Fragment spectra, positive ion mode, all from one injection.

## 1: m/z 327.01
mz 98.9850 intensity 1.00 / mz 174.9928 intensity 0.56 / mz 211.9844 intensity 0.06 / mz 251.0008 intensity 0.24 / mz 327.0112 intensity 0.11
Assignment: Formula: undetermined. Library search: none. Observed at 849 s.

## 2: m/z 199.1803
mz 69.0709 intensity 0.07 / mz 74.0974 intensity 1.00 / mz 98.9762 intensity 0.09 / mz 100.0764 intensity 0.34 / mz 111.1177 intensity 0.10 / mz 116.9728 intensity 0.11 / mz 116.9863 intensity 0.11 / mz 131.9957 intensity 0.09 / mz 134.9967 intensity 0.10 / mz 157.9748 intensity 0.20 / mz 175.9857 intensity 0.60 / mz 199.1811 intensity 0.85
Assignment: By mass alone: 111.1177 C8H15+, 100.0764 C5H10NO+, 74.0974 C4H12N+, 69.0709 C5H9+. Formula: undetermined. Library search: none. Observed at 825 s.

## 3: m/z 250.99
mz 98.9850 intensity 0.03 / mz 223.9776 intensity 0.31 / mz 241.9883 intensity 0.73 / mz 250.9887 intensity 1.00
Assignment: Likely inorganic or metal-containing ion. Observed at 862 s.

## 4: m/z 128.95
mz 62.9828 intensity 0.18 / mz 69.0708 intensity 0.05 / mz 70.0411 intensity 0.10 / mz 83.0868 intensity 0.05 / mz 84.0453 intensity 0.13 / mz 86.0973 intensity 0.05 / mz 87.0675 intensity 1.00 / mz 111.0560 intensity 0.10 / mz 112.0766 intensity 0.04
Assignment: Formula: undetermined. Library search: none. Observed at 865 s.

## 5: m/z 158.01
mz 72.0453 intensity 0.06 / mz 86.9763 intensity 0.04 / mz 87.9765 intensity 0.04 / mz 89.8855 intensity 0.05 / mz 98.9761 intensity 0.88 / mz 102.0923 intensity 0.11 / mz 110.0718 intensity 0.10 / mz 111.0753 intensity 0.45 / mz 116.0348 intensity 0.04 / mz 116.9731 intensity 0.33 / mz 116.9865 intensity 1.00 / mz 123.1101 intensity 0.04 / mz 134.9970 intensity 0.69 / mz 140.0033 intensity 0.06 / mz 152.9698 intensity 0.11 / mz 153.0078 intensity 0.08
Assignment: Likely inorganic or metal-containing ion. Observed at 873 s.

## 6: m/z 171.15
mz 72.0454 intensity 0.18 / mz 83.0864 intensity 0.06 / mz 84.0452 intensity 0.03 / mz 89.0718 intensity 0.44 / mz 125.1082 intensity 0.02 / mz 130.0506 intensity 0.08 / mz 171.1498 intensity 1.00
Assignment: By mass alone: 89.0718 C3H9N2O+, 84.0452 C4H6NO+, 83.0864 C6H11+. Formula: undetermined. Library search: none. Observed at 823 s.

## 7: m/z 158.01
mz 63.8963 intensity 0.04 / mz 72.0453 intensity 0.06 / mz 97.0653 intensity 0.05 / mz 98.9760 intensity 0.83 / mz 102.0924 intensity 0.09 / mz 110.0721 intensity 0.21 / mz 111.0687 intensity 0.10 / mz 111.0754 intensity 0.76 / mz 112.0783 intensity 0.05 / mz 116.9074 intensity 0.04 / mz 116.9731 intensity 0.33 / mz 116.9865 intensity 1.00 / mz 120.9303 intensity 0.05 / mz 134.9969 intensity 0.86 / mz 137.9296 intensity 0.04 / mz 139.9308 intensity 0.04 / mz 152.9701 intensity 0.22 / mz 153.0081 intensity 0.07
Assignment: Probably not a sample metabolite as such: calcium adduct ion, CaC2H9NO3Na+. Observed at 828 s.

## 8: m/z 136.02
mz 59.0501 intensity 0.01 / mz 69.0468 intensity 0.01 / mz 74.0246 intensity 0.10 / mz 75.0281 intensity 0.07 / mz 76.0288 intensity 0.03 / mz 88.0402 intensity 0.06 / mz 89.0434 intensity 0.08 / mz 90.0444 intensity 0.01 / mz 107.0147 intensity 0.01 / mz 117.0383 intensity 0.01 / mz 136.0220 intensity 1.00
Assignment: By mass alone: 74.0246 C2H4NO2+, 59.0501 C3H7O+. Formula: undetermined. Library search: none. Observed at 843 s.

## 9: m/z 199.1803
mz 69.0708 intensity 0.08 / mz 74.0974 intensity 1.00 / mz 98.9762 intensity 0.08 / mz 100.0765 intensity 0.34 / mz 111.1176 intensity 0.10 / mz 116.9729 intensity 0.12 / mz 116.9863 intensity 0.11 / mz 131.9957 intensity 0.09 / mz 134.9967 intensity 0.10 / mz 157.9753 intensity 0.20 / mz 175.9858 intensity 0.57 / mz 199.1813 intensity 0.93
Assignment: By mass alone: 111.1176 C8H15+, 100.0765 C5H10NO+, 74.0974 C4H12N+, 69.0708 C5H9+. Formula: undetermined. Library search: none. Observed at 868 s.

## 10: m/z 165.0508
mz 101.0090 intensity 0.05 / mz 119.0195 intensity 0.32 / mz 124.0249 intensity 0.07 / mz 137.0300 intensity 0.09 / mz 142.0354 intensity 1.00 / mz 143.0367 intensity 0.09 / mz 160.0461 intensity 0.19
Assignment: Probably not a sample metabolite as such: magnesium adduct ion, MgC6H9N2O2+. Observed at 869 s.

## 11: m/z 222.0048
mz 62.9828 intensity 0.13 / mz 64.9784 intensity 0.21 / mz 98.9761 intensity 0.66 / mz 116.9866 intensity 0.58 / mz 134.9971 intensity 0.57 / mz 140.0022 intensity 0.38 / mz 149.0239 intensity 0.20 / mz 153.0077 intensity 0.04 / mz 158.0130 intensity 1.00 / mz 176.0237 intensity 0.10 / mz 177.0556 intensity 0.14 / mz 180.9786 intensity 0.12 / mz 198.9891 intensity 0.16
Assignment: Probably not a sample metabolite as such: calcium adduct ion, CaC6H9NO4Na+. Observed at 870 s.

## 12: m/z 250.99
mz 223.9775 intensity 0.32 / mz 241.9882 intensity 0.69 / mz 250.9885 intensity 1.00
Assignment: Likely inorganic or metal-containing ion. Observed at 831 s.

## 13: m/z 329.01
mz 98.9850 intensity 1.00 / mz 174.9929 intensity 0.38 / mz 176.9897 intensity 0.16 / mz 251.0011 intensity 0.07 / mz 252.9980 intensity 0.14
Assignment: Formula: undetermined. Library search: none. Observed at 872 s.

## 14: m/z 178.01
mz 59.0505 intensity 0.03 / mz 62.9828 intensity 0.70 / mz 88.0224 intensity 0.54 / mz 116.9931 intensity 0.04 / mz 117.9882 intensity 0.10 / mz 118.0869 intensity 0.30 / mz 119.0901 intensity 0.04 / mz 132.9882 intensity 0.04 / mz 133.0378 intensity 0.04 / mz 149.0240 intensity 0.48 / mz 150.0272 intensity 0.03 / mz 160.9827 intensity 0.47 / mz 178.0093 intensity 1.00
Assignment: Formula: undetermined. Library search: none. Observed at 848 s.

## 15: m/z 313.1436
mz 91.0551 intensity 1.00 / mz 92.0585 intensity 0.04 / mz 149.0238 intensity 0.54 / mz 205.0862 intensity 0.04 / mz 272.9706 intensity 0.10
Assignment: By mass alone: 91.0551 C7H7+. Formula: undetermined. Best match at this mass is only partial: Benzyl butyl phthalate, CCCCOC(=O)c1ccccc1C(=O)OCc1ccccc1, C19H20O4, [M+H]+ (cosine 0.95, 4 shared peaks). Observed at 824 s.

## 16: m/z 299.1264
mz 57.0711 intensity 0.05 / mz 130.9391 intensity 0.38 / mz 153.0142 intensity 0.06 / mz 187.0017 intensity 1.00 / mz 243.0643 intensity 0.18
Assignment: Formula: undetermined. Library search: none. Observed at 853 s.

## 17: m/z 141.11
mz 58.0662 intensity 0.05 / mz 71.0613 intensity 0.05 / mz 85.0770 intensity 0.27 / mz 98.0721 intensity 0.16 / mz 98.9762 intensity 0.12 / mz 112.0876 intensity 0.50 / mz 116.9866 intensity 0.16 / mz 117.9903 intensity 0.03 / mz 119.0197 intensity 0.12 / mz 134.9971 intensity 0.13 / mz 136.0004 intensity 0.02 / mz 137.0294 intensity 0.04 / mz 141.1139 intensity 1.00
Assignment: Formula: undetermined. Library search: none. Observed at 856 s.

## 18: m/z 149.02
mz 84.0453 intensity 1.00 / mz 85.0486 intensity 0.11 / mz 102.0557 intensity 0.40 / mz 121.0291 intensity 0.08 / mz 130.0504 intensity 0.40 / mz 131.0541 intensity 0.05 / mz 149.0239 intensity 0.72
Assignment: Formula: undetermined. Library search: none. Observed at 833 s.

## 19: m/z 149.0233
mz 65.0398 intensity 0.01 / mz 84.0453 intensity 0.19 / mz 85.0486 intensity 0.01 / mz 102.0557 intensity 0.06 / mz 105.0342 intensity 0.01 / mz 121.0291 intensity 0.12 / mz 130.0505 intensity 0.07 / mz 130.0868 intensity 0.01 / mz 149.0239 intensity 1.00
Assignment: By mass alone: 102.0557 C4H8NO2+, 84.0453 C4H6NO+. Formula: undetermined. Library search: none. Observed at 864 s.

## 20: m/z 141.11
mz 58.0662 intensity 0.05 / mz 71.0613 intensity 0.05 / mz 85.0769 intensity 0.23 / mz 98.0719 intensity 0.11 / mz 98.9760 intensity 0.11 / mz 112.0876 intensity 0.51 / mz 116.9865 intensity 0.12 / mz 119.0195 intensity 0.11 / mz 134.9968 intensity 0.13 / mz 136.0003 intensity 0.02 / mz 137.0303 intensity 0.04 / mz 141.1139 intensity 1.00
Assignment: Formula: undetermined. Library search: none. Observed at 825 s.

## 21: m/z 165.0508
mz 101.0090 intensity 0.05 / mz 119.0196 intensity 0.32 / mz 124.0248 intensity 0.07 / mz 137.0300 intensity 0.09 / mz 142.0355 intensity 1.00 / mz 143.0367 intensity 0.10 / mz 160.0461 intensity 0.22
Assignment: Probably not a sample metabolite as such: magnesium adduct ion, MgC6H9N2O2+. Observed at 827 s.

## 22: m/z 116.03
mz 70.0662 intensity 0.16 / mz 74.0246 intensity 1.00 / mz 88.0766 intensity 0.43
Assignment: Formula: undetermined. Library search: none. Observed at 842 s.

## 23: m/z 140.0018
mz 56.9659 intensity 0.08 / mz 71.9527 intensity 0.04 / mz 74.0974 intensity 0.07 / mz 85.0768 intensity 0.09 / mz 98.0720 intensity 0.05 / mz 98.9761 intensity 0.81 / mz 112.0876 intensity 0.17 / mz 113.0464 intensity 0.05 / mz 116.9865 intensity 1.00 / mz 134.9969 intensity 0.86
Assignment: Likely inorganic or metal-containing ion. Observed at 839 s.

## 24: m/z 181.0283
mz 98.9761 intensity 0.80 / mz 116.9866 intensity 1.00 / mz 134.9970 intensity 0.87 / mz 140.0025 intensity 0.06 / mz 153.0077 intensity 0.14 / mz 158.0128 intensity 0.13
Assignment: Probably not a sample metabolite as such: calcium adduct ion, CaC6H9N2O2+. Observed at 872 s.

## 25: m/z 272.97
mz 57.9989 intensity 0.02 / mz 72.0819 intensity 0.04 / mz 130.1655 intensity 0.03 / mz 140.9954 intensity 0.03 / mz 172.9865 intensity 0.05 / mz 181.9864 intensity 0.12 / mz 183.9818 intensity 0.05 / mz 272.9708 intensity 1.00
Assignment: Likely inorganic or metal-containing ion. Observed at 861 s.

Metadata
Instrument: Q Exactive
Study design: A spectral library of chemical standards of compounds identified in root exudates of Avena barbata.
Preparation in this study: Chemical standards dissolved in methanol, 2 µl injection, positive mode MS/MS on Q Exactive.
Run details: run type: standard; extract: methanol; method: positive mode MS/MS, Q Exactive, 2 µl injection; material: chemical standards of root exudate compounds
Project: Library of exudate compounds
